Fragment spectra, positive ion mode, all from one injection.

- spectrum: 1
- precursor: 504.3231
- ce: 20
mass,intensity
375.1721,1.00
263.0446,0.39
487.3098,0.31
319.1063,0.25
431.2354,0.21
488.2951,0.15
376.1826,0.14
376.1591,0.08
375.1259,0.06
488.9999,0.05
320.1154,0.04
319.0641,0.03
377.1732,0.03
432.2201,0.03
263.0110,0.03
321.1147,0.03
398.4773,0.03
Ion C29H47NO4P+, likely [M+NH4]+ of C29H43O4P; structure open. This ion alone may not settle the call. Eluted at 1.8 min.
Peak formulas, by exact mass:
- 375.1721: C21H28O4P+
- 431.2354: C25H36O4P+ (C4H11N lost)
- 488.2951: C28H43NO4P+ (CH4 lost)

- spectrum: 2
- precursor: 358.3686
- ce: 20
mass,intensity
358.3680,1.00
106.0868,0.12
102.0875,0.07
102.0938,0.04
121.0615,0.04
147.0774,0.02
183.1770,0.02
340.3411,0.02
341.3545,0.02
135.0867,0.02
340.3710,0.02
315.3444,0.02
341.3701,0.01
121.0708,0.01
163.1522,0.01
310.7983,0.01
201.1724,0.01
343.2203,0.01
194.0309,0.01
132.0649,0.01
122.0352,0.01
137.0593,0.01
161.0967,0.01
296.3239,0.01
Composition C22H48NO2+; not identified further. A better scan would help confirm this. Eluted at 2.1 min.

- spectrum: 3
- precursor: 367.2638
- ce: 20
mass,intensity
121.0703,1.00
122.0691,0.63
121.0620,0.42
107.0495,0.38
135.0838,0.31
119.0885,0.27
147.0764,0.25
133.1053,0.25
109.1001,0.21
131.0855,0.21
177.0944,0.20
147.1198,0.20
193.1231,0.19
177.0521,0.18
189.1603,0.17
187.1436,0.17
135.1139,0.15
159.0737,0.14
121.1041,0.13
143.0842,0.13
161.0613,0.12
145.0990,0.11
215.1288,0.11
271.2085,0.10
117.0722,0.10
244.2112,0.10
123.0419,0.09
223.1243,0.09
Small ions: 131.0855 C10H11+, 107.0495 C7H7O+. Eluted at 2.1 min.

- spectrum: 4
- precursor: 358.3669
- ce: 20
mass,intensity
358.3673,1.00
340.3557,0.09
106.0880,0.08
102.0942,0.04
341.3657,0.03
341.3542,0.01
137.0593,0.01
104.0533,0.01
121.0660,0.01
Composition C22H48NO2+; not identified further. Eluted at 2.2 min.

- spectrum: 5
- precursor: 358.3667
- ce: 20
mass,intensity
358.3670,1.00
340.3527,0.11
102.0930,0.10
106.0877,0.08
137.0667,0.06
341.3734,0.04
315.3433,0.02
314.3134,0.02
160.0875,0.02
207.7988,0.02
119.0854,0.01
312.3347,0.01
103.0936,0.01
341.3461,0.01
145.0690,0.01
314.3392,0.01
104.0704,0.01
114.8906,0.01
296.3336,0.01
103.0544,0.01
Composition C22H48NO2+; not identified further. A better scan would help confirm this. Eluted at 2.2 min.

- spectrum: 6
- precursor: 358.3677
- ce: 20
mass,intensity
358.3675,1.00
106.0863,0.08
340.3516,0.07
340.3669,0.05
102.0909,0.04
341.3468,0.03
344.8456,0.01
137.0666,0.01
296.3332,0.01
Composition C22H48NO2+; not identified further. Eluted at 2.1 min.

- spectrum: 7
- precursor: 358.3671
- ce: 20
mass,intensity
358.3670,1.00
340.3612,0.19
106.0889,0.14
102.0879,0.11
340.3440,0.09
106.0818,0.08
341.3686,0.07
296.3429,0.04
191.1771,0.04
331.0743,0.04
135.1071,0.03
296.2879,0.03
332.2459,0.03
Tentative composition C22H48NO2+. Eluted at 2.2 min.

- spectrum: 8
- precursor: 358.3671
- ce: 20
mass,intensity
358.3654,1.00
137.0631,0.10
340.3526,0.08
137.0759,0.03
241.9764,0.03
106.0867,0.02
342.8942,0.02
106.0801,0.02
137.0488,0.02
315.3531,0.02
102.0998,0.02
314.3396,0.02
Composition C22H48NO2+; not identified further. A better scan would help confirm this. Eluted at 2.2 min.

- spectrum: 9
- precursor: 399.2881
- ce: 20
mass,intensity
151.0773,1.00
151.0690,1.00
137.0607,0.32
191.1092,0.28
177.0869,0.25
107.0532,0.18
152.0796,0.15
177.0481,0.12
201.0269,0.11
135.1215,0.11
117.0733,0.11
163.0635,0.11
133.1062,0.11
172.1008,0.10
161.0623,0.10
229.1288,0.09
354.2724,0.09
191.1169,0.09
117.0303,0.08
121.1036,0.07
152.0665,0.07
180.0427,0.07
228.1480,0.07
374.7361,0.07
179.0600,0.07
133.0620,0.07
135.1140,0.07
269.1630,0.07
Small ions: 137.0607 C8H9O2+. Eluted at 2.0 min.

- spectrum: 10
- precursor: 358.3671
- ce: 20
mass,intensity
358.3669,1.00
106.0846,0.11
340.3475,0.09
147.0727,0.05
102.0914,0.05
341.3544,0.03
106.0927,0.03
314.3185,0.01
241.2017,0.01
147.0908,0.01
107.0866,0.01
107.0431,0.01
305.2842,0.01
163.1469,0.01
Tentative composition C22H48NO2+. Eluted at 2.1 min.

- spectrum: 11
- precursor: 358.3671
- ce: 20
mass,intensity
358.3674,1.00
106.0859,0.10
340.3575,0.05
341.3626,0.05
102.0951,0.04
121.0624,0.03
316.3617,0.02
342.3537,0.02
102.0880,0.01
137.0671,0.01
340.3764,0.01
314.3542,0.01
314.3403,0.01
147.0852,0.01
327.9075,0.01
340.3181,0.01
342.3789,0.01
Composition C22H48NO2+; not identified further. Eluted at 2.1 min.

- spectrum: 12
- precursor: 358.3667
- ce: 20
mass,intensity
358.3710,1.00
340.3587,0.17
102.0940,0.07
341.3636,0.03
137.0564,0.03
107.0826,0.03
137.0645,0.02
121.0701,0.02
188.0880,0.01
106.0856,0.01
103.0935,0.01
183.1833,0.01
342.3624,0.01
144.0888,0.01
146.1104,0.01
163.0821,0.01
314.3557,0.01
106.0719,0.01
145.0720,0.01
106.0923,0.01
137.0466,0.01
Precursor loses H2O to 340.3587. Small ions: 106.0856 C4H12NO2+. Eluted at 2.2 min.

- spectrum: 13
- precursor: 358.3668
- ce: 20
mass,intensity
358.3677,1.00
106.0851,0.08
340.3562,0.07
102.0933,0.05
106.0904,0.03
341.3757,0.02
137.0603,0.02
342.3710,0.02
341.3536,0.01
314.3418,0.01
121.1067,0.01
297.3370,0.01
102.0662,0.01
Composition C22H48NO2+; not identified further. Eluted at 2.2 min.

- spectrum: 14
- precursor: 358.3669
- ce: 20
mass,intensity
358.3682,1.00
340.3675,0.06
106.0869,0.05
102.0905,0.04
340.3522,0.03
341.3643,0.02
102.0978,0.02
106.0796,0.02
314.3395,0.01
Tentative composition C22H48NO2+. Eluted at 2.2 min.

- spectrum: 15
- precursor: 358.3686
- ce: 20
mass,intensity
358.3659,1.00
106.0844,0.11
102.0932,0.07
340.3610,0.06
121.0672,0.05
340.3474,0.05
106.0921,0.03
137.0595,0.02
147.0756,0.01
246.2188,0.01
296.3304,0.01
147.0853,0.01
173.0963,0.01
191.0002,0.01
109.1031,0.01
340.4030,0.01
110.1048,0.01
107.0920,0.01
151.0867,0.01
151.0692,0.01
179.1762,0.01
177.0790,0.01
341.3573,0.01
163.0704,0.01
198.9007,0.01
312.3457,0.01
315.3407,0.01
Composition C22H48NO2+; not identified further. A better scan would help confirm this. Eluted at 2.1 min.

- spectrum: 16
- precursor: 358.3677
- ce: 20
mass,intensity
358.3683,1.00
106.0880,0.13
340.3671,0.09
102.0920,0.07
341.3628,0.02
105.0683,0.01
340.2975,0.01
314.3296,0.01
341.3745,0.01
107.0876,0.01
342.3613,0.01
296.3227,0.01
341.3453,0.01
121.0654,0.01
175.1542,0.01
Composition C22H48NO2+; not identified further. A better scan would help confirm this. Eluted at 2.1 min.

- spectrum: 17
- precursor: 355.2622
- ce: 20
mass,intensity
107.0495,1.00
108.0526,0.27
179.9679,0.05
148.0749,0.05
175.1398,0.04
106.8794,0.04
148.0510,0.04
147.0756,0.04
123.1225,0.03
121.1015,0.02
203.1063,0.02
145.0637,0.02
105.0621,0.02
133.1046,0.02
Candidate ion formulas, none certain: C24H35O2+ (score 0.68, explains 43%). Small ions: 107.0495 C7H7O+. Eluted at 2.0 min.

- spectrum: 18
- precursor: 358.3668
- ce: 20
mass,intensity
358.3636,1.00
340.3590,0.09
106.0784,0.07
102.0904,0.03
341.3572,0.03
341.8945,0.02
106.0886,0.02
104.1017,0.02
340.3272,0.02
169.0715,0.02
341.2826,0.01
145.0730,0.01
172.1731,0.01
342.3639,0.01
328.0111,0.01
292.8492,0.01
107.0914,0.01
Candidate ion formulas, none certain: C22H48NO2+ (score 0.91, explains 34%). The first would be C22H47NO2 as [M+H]+. If C22H48NO2+: main product ions: 340.3590 C22H46NO+, 102.0904 C5H12NO+. Eluted at 2.2 min.

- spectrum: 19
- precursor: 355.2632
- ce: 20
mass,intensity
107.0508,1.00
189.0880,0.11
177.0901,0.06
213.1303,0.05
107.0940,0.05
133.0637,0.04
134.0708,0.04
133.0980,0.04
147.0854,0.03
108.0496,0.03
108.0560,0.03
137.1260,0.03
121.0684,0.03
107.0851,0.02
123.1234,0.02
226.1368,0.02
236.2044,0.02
Tentative composition C24H35O2+. Some main peaks are unassigned, so the spectrum may be mixed. Eluted at 2.0 min.

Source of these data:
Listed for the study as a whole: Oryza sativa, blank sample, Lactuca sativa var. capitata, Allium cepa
MS platform: Waters Xevo G2 Q-Tof
Sample: organism: Zingiber officinale; tissue: leaf, stem
Data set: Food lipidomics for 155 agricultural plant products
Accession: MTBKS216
